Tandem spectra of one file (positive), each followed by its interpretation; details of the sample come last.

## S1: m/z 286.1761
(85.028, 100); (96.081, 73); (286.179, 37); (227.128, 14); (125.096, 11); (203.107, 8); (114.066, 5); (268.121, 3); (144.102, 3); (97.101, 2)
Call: Tentative composition C13H24N3O4+. This spectrum alone may not be enough to confirm it. Confidence 0.61. Retention time: 183 s.
Annotated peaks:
286.179 C13H24N3O4+ (precursor)
227.128 C12H19O4+ (loss of CH5N3)
125.096 C8H13O+ (loss of C5H11N3O3)
114.066 C4H8N3O+ (loss of C9H16O3)
96.081 C6H10N+ (loss of C7H14N2O4)
85.028 C4H5O2+

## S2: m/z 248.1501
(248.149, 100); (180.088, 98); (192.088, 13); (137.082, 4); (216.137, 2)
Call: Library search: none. Candidate ion formulas, none certain: C12H26NS2+ (69% of fragment height). Mass differences fit C4H8 to 192.088, C5H8 to 180.088. Retention time: 176 s.

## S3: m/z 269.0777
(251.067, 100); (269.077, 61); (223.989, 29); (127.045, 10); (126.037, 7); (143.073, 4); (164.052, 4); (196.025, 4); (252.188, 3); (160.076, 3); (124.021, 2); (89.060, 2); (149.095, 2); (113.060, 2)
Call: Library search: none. Candidate ion formulas, none certain: C12H17N2OS2+ (68% of fragment height); C11H13N2O6+ (49% of fragment height). The first would be C12H16N2OS2 as [M+H]+. Under C12H17N2OS2+: fragments: 251.067 C12H15N2S2+, 126.037 C6H8NS+. Mass differences fit H2O to 251.067. Retention time: 179 s.

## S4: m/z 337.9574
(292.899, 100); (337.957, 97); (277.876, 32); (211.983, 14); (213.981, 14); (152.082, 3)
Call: Likely inorganic or metal-containing ion. Confidence 0.80. Retention time: 184 s.

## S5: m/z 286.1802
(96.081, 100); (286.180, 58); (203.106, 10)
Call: Likely formula C18H23NO2 ([M+H]+, ion C18H24NO2+). Confidence 0.74. Retention time: 180 s.
Annotated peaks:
286.180 C18H24NO2+ (precursor)
203.106 C13H15O2+ (loss of C5H9N)
96.081 C6H10N+ (loss of C12H14O2)

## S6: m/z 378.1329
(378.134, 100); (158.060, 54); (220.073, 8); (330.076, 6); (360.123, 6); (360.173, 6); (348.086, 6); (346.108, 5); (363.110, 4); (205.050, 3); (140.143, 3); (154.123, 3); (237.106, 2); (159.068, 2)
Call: Likely formula C22H19NO5 ([M+H]+, ion C22H20NO5+). Confidence 0.78. Retention time: 180 s.
Annotated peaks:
378.134 C22H20NO5+ (precursor)
360.123 C22H18NO4+ (loss of H2O)
348.086 C20H14NO5+ (loss of C2H6)
346.108 C21H16NO4+ (loss of CH4O)
330.076 C20H12NO4+ (loss of C2H8O)
220.073 C12H12O4+•
205.050 C11H9O4+ (loss of C11H11NO)
158.060 C10H8NO+

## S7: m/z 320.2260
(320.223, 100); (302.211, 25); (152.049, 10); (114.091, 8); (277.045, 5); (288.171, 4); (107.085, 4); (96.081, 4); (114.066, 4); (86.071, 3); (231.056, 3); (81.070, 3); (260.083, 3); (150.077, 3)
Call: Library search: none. No formula scored well. Small ions: 114.066 C4H8N3O+, 107.085 C8H11+, 96.081 C6H10N+, 81.070 C6H9+. Retention time: 177 s.

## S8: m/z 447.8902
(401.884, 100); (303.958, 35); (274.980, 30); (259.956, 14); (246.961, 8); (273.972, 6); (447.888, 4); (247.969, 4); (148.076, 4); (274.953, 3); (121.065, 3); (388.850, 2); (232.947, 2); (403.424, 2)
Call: Likely inorganic or metal-containing ion. Confidence 0.65. Retention time: 176 s.

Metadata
Sample origin: Tunicata
Instrument: 6545 Q-TOF LC/MS
Preparation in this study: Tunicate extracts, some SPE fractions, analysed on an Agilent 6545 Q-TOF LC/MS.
Material: tunicate
Method: Agilent 6545 Q-TOF LC/MS
Project: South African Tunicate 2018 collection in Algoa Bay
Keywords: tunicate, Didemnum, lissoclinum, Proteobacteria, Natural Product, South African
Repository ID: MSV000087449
